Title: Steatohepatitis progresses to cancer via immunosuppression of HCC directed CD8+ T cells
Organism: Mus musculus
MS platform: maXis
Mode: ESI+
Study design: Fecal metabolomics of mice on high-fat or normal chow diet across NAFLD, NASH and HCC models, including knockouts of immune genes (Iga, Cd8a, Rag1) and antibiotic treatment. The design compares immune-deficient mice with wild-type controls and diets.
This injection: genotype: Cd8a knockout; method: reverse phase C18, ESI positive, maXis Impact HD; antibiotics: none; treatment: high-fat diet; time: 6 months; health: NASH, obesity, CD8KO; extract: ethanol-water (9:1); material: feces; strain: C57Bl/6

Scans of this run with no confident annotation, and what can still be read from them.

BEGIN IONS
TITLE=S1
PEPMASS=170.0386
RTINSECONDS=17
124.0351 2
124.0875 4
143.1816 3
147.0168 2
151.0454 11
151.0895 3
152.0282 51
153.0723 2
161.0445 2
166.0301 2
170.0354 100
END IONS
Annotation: Ranked ion formulas (unconfirmed): C6H8N3OS+, score 0.11. Losses from the precursor: H2O to 152.0282.

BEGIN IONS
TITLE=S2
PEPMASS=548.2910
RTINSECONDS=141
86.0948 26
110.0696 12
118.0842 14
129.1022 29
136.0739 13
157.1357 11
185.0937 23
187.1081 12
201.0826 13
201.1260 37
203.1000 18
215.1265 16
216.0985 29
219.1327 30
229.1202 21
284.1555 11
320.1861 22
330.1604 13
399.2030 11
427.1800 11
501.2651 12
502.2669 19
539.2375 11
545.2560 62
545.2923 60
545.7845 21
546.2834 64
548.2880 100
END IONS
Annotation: Ion formula probably C23H42N5O10+. This scan alone may not settle the call.
Annotated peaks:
129.1022 C6H13N2O+
136.0739 C6H8N4+•
185.0937 C11H11N3+•
187.1081 C8H15N2O3+
201.1260 C14H17O+
215.1265 C11H19O4+
219.1327 C9H19N2O4+
284.1555 C8H22N5O6+
320.1861 C18H26NO4+
330.1604 C9H24N5O8+
399.2030 C21H27N4O4+
427.1800 C20H29NO9+•
548.2880 precursor

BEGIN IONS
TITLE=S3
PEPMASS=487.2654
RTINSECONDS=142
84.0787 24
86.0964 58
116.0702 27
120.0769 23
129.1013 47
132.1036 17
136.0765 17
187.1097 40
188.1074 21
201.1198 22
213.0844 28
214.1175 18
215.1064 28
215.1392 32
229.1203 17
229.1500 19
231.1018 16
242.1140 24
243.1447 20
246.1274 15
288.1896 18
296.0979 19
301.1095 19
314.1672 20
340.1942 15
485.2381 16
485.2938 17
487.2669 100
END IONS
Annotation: Fragments with one fitting formula: 116.0702 C5H10NO2+, 86.0964 C5H12N+. Possible markers: 86.0964 (leucine or isoleucine immonium).
